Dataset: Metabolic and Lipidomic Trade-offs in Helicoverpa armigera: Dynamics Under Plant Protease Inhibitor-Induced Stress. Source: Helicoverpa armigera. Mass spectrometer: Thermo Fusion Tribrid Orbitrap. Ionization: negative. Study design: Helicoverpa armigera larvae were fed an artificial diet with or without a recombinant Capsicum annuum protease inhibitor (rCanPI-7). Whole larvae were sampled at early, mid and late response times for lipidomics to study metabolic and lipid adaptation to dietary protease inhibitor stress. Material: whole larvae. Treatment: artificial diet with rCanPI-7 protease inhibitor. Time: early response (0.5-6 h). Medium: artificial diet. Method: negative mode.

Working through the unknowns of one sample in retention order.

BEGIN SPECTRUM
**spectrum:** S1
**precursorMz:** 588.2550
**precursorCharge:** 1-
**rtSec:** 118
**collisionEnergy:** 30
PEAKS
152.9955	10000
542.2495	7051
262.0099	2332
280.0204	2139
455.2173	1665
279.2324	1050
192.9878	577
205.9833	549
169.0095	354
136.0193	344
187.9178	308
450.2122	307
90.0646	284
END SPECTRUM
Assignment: Best ion formula, uncertain: C25H44NNaO11P-. Likely class: Glycerophospholipids. This ion alone may not settle the call. (p = 0.90).
Peak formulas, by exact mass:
- 192.9878 C3H7NaO6P-
- 205.9833 C3H6NNaO6P-
- 262.0099 C6H10NNaO7P-
- 279.2324 C18H31O2-
- 280.0204 C6H12NNaO8P-
- 455.2173 C21H37NaO7P-
- 542.2495 C24H42NNaO9P-

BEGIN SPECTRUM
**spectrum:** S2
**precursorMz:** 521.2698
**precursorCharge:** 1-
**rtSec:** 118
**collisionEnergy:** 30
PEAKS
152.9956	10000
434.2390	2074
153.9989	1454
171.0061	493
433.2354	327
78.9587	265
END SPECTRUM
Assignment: Best ion formula, uncertain: C24H43NO9P-. Likely class: Glycerophospholipids. What was isolated is the M+1 isotope of that ion. (p = 0.86)

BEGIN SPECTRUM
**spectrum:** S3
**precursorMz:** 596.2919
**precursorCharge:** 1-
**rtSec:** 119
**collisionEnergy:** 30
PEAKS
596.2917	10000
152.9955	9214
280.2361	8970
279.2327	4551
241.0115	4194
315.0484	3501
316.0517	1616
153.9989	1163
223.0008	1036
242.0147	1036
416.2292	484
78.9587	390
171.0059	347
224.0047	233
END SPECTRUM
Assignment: The ion is C27H48O12P-. Likely class: Glycerophospholipids. What was isolated is the M+1 isotope of that ion. (p = 0.98)

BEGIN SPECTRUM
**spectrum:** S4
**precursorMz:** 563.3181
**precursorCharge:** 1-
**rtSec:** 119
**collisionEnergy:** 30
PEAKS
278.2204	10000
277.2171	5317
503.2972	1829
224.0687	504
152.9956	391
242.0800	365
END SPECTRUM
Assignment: The ion is C27H49NO9P-. What was isolated is the M+1 isotope of that ion.

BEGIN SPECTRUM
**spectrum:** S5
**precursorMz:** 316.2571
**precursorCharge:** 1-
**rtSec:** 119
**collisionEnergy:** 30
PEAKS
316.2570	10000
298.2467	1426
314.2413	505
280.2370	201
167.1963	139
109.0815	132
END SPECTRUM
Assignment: The ion is C18H35O4-. What was isolated is the M+1 isotope of that ion.

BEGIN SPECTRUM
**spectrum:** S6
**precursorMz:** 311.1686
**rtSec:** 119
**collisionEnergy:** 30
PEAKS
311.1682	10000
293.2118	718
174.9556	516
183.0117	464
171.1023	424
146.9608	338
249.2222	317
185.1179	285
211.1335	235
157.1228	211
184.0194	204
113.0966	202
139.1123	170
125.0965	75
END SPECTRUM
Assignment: C17H27O3S-; most likely C17H28O3S as [M-H]-. No structure assigned. Likely class: Benzene and substituted derivatives. (p = 0.94).
Possible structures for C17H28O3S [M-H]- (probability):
- 4-undecan-2-ylbenzenesulfonic acid, CCCCCCCCCC(C)c1ccc(S(=O)(=O)O)cc1 (8%)
- 4-undecan-3-ylbenzenesulfonic acid, CCCCCCCCC(CC)c1ccc(S(=O)(=O)O)cc1 (6%)
- other (86%)
Peak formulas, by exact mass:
- 113.0966 C7H13O-
- 125.0965 C8H13O-
- 139.1123 C9H15O-
- 157.1228 C9H17O2-
- 171.1023 C9H15O3-
- 183.0117 C8H7O3S-
- 184.0194 C8H8O3S-•
- 185.1179 C10H17O3-
- 211.1335 C12H19O3-
- 311.1682 precursor

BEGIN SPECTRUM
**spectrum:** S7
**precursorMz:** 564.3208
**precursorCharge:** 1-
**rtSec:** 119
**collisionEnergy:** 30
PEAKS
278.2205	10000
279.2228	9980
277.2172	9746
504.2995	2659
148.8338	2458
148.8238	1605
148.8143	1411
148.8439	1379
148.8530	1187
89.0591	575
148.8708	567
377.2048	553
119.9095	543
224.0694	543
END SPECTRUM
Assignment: Best ion formula, uncertain: C27H49NO9P-. What was isolated is the M+2 isotope of that ion.

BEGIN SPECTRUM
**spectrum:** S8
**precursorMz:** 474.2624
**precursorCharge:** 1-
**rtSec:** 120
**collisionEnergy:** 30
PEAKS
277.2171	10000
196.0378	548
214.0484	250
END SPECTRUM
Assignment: C21H42NNaO7P-; most likely C21H44NO7P as [M+Na-2H]-. No structure assigned. This ion alone may not settle the call. (p = 0.80).
Peak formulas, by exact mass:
- 277.2171 C18H29O2-

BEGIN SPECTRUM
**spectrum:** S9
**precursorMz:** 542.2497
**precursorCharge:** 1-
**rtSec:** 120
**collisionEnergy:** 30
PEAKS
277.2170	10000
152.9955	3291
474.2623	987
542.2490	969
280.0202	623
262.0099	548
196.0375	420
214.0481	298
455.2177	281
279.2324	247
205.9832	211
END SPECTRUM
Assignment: Likely the lipid LPE 18:3 (C23H42NO7P, [M-H+HCOONa]-). This ion alone may not settle the call. (p = 0.71).
Peak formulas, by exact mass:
- 262.0099 C6H10NNaO7P-
- 277.2170 C18H29O2-
- 280.0202 C6H12NNaO8P-
- 542.2490 precursor

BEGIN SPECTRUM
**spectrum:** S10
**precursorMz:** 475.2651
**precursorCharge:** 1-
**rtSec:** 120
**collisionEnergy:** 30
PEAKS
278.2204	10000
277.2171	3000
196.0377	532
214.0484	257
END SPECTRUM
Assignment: The ion is C23H41NO7P-. What was isolated is the M+1 isotope of that ion.

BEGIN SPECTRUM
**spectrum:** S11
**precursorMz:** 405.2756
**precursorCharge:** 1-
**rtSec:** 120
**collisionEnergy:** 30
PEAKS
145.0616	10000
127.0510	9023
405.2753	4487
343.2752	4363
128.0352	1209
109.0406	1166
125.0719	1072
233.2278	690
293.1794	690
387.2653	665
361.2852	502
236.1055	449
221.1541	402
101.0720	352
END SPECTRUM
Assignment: Likely the lipid FA 18:3 amide of glutamine (C23H38N2O4, [M-H]-). (p = 0.73).
Peak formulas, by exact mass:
- 109.0406 C5H5N2O-
- 125.0719 C6H9N2O-
- 127.0510 C5H7N2O2-
- 128.0352 C5H6NO3-
- 145.0616 C5H9N2O3-
- 221.1541 C14H21O2-
- 233.2278 C17H29-
- 343.2752 C22H35N2O-
- 361.2852 C22H37N2O2-
- 387.2653 C23H35N2O3-
- 405.2753 precursor

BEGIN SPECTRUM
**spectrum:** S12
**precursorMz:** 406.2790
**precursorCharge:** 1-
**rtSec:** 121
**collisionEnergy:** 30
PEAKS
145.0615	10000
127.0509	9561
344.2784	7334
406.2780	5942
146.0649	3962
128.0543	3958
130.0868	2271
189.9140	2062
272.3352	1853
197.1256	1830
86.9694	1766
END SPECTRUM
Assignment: The ion is C23H37N2O4-. What was isolated is the M+1 isotope of that ion.

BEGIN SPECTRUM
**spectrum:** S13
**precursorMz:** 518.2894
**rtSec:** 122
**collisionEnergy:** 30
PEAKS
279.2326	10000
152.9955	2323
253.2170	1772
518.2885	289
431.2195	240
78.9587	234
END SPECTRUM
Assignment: Likely the lipid PE 20:2 (C25H46NO8P, [M-H]-). (p = 0.80).
Peak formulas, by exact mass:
- 152.9955 C3H6O5P-
- 253.2170 C16H29O2-
- 279.2326 C18H31O2-
- 518.2885 precursor

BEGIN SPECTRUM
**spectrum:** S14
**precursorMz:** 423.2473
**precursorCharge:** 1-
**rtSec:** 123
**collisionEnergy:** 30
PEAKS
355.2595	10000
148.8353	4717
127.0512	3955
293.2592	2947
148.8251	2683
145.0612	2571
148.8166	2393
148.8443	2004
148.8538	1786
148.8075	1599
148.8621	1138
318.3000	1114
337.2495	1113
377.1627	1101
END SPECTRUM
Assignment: [M-H+HCOONa]- of C19H36N2O4; probably Gln-C14:0, CCCCCCCCCCCCCC(=O)NC(CCC(N)=O)C(=O)O or a near isomer. Likely class: Carboxylic acids and derivatives. This ion alone may not settle the call. (p = 0.73).
Peak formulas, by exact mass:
- 127.0512 C5H7N2O2-
- 145.0612 C5H9N2O3-
- 293.2592 C18H33N2O-
- 337.2495 C19H33N2O3-

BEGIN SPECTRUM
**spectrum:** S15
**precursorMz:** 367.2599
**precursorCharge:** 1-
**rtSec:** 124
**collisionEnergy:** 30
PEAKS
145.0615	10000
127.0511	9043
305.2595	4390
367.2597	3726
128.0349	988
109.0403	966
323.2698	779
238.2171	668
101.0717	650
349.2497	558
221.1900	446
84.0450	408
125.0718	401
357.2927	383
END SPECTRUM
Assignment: Tentatively the lipid FA 15:1 amide of glutamine (C20H36N2O4, [M-H]-). (p = 0.62).
Peak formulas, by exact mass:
- 84.0450 C4H6NO-
- 101.0717 C4H9N2O-
- 109.0403 C5H5N2O-
- 125.0718 C6H9N2O-
- 127.0511 C5H7N2O2-
- 128.0349 C5H6NO3-
- 145.0615 C5H9N2O3-
- 221.1900 C15H25O-
- 238.2171 C15H28NO-
- 305.2595 C19H33N2O-
- 323.2698 C19H35N2O2-
- 349.2497 C20H33N2O3-
- 367.2597 precursor

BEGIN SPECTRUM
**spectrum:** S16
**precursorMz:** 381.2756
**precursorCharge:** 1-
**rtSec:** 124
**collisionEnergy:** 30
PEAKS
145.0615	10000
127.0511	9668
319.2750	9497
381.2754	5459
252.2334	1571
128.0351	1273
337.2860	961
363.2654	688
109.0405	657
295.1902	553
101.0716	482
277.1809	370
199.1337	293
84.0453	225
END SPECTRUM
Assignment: Tentatively the lipid FA 16:1 amide of glutamine (C21H38N2O4, [M-H]-). (p = 0.68).
Peak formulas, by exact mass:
- 101.0716 C4H9N2O-
- 109.0405 C5H5N2O-
- 127.0511 C5H7N2O2-
- 128.0351 C5H6NO3-
- 145.0615 C5H9N2O3-
- 252.2334 C16H30NO-
- 295.1902 C17H27O4-
- 319.2750 C20H35N2O-
- 337.2860 C20H37N2O2-
- 363.2654 C21H35N2O3-
- 381.2754 precursor

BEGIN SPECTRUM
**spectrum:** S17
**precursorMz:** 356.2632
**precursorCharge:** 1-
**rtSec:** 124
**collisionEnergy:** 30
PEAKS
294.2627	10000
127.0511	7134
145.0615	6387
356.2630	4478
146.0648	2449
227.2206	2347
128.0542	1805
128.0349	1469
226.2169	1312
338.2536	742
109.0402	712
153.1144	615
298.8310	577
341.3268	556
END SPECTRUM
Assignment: The ion is C19H35N2O4-. What was isolated is the M+1 isotope of that ion.

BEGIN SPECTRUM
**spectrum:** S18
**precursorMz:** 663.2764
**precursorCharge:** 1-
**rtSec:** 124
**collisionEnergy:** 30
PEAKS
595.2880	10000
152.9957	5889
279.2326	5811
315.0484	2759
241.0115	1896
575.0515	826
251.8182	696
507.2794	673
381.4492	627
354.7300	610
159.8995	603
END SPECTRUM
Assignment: Tentatively the lipid LPI 18:2 (C27H49O12P, [M-H+HCOONa]-). This ion alone may not settle the call. (p = 0.58).
Peak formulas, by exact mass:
- 279.2326 C18H31O2-

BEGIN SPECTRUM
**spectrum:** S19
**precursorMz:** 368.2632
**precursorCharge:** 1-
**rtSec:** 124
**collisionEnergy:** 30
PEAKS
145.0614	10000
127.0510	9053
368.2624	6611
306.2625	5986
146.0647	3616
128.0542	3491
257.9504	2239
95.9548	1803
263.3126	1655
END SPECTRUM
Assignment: Tentatively the lipid FA 15:1 amide of glutamine (C20H36N2O4, [M-H]-). What was isolated is the M+1 isotope of that ion. (p = 0.57)

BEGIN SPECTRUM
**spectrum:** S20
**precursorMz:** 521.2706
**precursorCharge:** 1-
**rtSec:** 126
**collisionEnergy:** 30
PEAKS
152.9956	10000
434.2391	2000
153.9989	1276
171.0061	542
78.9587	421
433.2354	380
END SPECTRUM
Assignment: The ion is C24H43NO9P-. Likely class: Glycerophospholipids. What was isolated is the M+1 isotope of that ion. (p = 0.97)

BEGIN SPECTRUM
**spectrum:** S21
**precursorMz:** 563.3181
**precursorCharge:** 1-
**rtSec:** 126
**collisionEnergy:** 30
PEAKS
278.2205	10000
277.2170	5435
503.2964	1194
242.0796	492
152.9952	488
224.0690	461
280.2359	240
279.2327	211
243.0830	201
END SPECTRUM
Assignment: The ion is C27H49NO9P-. What was isolated is the M+1 isotope of that ion.

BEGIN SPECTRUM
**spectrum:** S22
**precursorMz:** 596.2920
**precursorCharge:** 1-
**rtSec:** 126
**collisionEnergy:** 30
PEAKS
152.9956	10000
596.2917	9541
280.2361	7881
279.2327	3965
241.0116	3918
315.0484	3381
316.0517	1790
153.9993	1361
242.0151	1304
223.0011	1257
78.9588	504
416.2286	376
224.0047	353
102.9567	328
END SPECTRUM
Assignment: The ion is C27H48O12P-. Likely class: Glycerophospholipids. What was isolated is the M+1 isotope of that ion. (p = 0.98)

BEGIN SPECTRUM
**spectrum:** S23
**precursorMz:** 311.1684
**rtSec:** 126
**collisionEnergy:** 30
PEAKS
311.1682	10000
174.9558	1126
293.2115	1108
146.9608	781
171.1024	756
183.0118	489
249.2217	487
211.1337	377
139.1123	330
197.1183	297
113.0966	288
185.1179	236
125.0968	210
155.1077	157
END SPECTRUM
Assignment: C17H27O3S-; most likely C17H28O3S as [M-H]-. No structure assigned. The spectrum may be mixed.

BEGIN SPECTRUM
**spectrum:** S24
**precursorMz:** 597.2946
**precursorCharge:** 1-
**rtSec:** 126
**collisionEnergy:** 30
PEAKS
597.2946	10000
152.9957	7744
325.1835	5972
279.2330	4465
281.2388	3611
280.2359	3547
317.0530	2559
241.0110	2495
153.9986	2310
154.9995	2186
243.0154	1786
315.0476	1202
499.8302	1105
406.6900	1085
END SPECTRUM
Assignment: Best ion formula, uncertain: C27H48O12P-. What was isolated is the M+2 isotope of that ion.

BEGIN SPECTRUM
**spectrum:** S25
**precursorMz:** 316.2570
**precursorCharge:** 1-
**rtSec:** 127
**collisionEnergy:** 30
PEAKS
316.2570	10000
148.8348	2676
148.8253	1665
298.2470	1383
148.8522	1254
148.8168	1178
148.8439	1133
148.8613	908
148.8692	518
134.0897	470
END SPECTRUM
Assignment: Best ion formula, uncertain: C18H35O4-. What was isolated is the M+1 isotope of that ion.

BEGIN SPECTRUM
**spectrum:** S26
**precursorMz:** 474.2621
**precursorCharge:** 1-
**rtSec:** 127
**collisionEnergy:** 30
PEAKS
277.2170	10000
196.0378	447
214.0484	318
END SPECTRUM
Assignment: C21H42NNaO7P-; most likely C21H44NO7P as [M+Na-2H]-. No structure assigned. This ion alone may not settle the call. (p = 0.83).
Peak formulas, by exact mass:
- 277.2170 C18H29O2-

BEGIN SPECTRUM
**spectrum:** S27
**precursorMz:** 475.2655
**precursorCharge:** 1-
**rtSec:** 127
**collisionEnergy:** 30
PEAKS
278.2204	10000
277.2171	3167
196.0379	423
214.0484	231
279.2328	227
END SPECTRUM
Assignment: The ion is C23H41NO7P-. What was isolated is the M+1 isotope of that ion.

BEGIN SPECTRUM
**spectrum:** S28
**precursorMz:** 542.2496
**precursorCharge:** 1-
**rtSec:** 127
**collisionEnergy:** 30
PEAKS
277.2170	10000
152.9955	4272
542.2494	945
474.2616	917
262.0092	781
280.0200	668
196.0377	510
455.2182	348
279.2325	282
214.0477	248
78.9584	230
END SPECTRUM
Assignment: Likely the lipid LPE 18:3 (C23H42NO7P, [M-H+HCOONa]-). This ion alone may not settle the call. (p = 0.71).
Peak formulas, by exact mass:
- 262.0092 C6H10NNaO7P-
- 277.2170 C18H29O2-
- 280.0200 C6H12NNaO8P-
- 542.2494 precursor

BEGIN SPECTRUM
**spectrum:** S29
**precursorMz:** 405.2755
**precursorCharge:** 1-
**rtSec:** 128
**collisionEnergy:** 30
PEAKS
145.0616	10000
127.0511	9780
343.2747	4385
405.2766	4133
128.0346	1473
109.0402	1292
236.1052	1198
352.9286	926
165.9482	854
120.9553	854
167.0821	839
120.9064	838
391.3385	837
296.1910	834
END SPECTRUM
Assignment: Likely the lipid FA 18:3 amide of glutamine (C23H38N2O4, [M-H]-). (p = 0.70).
Peak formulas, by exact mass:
- 109.0402 C5H5N2O-
- 127.0511 C5H7N2O2-
- 128.0346 C5H6NO3-
- 145.0616 C5H9N2O3-
- 167.0821 C8H11N2O2-
- 236.1052 C13H16O4-•
- 343.2747 C22H35N2O-
- 405.2766 precursor
